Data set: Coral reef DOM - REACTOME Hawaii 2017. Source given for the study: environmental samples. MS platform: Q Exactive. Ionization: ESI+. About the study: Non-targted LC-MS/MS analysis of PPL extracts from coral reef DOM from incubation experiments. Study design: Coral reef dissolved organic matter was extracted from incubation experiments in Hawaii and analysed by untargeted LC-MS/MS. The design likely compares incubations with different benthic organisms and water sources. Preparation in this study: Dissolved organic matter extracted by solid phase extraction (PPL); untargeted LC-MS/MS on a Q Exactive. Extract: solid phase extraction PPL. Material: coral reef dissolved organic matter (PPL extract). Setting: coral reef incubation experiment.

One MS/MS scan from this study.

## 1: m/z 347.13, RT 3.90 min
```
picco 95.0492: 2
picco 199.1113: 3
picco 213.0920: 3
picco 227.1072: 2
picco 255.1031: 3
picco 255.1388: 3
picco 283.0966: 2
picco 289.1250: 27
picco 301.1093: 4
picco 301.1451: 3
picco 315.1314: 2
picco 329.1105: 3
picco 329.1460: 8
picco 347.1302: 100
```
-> By mass alone: 95.0492 C6H7O+.
